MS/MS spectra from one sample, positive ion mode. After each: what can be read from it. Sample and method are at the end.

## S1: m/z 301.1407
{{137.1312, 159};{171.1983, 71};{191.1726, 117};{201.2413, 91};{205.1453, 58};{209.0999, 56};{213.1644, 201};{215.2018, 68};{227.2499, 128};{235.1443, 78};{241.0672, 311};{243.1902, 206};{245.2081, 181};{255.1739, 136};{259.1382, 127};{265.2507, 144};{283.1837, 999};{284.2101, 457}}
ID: Best ion formula, uncertain: C16H22NaO4+. This scan alone may not settle the call. Much of the strong signal is not assigned to this ion. Observed at 13.4 min.

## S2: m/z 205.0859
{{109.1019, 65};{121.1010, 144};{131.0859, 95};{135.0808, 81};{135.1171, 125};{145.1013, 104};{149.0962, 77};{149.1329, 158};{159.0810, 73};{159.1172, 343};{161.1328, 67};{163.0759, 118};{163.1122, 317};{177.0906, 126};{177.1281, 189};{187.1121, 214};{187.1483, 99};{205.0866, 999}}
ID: Best ion formula, uncertain: C12H13O3+. This scan alone may not settle the call. Observed at 13.5 min.

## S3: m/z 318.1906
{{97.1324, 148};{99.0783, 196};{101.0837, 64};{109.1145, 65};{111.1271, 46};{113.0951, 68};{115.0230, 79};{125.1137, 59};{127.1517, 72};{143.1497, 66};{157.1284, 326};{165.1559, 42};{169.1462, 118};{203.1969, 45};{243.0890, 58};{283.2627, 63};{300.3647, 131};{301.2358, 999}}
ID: Ion formula C15H28NO6+; adduct and structure open. This scan alone may not settle the call. Much of the strong signal is not assigned to this ion. Observed at 13.8 min.

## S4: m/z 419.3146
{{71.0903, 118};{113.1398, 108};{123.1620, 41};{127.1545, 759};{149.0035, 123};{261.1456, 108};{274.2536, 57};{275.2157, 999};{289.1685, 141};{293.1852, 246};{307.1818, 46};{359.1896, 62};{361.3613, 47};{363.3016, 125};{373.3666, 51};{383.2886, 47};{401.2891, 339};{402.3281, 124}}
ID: Ion formula C26H43O4+; adduct and structure open. This scan alone may not settle the call. Much of the strong signal is not assigned to this ion. Observed at 13.8 min.

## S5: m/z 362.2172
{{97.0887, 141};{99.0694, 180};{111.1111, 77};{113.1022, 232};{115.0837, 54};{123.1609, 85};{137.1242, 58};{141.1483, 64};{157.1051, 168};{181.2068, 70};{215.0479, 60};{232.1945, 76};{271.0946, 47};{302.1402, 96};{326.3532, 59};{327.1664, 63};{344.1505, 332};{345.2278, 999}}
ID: Ion formula C17H32NO7+; adduct and structure open. This scan alone may not settle the call. Much of the strong signal is not assigned to this ion. Observed at 13.9 min.

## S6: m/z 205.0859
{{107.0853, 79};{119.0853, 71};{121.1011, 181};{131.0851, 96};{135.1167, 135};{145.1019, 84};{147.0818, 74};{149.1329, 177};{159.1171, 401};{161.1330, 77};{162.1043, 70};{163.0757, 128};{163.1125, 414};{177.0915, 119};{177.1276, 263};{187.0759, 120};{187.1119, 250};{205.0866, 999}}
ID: Best ion formula, uncertain: C12H13O3+. This scan alone may not settle the call. Observed at 13.9 min.

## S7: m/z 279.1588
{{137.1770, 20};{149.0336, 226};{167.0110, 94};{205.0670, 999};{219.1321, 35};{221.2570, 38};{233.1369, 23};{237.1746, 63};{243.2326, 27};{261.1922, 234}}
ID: Best ion formula, uncertain: C16H23O4+. This scan alone may not settle the call. Much of the strong signal is not assigned to this ion. Observed at 14.0 min.

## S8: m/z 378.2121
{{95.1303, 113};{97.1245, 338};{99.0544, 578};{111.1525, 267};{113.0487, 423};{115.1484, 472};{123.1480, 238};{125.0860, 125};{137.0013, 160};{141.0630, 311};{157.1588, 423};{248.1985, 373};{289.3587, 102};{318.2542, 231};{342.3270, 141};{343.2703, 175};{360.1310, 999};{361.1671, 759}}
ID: Low-mass fragments fit 157.1588 C10H21O+, 115.1484 C8H19+. No formula scored well. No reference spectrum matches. Observed at 14.0 min.

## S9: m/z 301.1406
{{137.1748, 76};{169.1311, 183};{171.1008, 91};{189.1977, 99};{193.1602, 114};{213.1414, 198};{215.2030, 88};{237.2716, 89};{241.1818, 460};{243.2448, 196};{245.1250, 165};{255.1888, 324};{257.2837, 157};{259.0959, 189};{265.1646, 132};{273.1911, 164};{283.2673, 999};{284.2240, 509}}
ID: Best ion formula, uncertain: C16H22NaO4+. Much of the strong signal is not assigned to this ion. Observed at 14.0 min.

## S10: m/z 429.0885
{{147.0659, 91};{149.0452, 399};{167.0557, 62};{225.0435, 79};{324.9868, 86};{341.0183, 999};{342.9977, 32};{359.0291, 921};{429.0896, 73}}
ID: Likely siloxane background ion. (p = 0.95). Observed at 14.0 min.

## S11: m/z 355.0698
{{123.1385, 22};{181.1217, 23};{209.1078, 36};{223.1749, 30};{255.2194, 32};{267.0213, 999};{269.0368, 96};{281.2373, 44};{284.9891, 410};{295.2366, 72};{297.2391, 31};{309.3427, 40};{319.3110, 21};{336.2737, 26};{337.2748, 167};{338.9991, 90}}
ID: Likely siloxane background ion. This scan alone may not settle the call. (p = 0.93). Observed at 14.1 min.

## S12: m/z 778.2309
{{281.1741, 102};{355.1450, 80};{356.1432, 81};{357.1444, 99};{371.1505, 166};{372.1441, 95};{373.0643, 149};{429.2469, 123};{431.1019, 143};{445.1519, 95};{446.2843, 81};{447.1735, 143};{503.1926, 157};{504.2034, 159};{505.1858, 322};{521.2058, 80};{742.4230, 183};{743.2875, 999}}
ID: Likely siloxane background ion. This scan alone may not settle the call. (p = 0.93). Observed at 14.1 min.

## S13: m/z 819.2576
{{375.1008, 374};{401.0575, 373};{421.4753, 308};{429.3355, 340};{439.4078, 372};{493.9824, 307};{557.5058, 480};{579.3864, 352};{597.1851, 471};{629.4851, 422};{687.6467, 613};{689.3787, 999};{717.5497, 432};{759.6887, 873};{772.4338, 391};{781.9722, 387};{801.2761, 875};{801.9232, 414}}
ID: Best ion formula, uncertain: C44H44NaO14+. This scan alone may not settle the call. Much of the strong signal is not assigned to this ion. Observed at 14.1 min.

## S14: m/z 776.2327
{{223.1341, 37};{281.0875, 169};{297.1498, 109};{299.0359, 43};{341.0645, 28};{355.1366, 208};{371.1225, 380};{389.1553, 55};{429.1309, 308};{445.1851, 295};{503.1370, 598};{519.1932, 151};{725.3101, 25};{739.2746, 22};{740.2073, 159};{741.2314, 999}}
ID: Likely siloxane background ion. This scan alone may not settle the call. (p = 0.93). Observed at 14.2 min.

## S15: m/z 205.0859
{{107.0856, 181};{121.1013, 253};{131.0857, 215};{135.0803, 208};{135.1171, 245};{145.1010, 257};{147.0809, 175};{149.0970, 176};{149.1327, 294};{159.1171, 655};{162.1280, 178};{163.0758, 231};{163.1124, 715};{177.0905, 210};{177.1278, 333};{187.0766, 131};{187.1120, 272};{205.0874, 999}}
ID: Best ion formula, uncertain: C12H13O3+. This scan alone may not settle the call. Observed at 14.4 min.

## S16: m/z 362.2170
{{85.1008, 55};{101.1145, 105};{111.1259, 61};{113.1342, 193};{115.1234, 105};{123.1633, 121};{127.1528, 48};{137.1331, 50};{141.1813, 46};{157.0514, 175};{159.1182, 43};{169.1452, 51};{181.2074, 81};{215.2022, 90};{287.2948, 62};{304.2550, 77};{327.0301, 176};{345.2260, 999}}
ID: Ion formula C17H32NO7+; adduct and structure open. This scan alone may not settle the call. Much of the strong signal is not assigned to this ion. Observed at 14.5 min.

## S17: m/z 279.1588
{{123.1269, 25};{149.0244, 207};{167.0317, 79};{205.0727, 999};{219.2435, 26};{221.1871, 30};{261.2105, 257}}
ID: Ion formula C16H23O4+; adduct and structure open. This scan alone may not settle the call. Much of the strong signal is not assigned to this ion. Observed at 14.5 min.

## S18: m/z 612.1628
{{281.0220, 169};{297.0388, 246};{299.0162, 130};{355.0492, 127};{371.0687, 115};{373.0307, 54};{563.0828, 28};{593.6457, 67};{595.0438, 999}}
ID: Likely siloxane background ion. This scan alone may not settle the call. (p = 0.93). Observed at 14.6 min.

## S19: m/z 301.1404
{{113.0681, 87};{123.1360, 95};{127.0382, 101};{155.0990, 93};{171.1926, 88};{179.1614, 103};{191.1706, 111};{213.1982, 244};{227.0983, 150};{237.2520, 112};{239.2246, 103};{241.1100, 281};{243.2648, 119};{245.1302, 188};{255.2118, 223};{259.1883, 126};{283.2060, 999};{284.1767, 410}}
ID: Ion formula C16H22NaO4+; adduct and structure open. This ion alone may not settle the call. Much of the strong signal is not assigned to this ion. Observed at 14.6 min.

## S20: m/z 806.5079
{{241.1909, 89} = C13H25N2O2+;{370.2249, 522} = C23H29N3Na+;{588.4520, 999};{589.4400, 36}}
ID: C48H69N3NaO6+; most likely C48H69N3O6 as [M+Na]+. No structure assigned. This scan alone may not settle the call. (p = 0.75). Observed at 14.7 min.
Chance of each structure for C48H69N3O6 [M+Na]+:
  Irganox 3114, CC(C)(C)c1cc(Cn2c(=O)n(Cc3cc(C(C)(C)C)c(O)c(C(C)(C)C)c3)c(=O)n(Cc3cc(C(C)(C)C)c(O)c(C(C)(C)C)c3)c2=O)cc(C(C)(C)C)c1O: 0.30
  none of these: 0.70

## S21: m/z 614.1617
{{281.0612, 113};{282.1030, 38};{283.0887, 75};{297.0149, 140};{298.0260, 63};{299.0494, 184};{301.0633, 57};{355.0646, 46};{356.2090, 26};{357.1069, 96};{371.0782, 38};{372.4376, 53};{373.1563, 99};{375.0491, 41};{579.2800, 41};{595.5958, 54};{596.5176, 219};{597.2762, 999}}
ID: Likely siloxane background ion. This scan alone may not settle the call. (p = 0.93). Observed at 14.7 min.

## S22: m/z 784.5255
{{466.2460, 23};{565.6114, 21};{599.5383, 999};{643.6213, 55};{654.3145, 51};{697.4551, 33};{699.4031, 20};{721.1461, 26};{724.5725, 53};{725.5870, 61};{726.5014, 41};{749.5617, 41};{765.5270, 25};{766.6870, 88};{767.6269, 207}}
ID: Best ion formula, uncertain: C48H70N3O6+. This ion alone may not settle the call. Observed at 14.7 min.

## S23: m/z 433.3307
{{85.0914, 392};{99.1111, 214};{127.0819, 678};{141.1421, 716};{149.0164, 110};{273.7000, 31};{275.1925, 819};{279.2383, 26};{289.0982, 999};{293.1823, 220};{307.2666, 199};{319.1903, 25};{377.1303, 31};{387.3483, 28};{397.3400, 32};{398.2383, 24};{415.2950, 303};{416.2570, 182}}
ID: Best ion formula, uncertain: C27H45O4+. This scan alone may not settle the call. Much of the strong signal is not assigned to this ion. Observed at 14.8 min.

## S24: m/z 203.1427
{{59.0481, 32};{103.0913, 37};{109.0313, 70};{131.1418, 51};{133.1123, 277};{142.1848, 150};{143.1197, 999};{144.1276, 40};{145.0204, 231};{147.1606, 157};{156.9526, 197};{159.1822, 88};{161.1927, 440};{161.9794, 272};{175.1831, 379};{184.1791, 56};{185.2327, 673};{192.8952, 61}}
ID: Best ion formula, uncertain: C14H19O+. This scan alone may not settle the call. Much of the strong signal is not assigned to this ion. Observed at 14.8 min.

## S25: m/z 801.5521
{{203.1128, 58};{219.1367, 999} = C12H17N3O+•;{560.2820, 28};{727.8697, 22};{728.5035, 73};{782.7719, 26};{783.8751, 111};{784.5796, 256}}
ID: C48H73N4O6+; most likely C48H69N3O6 as [M+NH4]+. No structure assigned. Class: Benzene and substituted derivatives. This ion alone may not settle the call. (p = 0.75). Observed at 14.9 min.

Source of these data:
Source: Homo sapiens
Acquired on: LTQ Orbitrap Velos
Sample: treatment: mock infection (no virus); time: 24 h; material: hepatocarcinoma cell line cells; extract: chloroform/methanol lipid phase (MPLEx); method: lipidomics LC-MS/MS positive mode, LTQ Orbitrap Velos
Dataset: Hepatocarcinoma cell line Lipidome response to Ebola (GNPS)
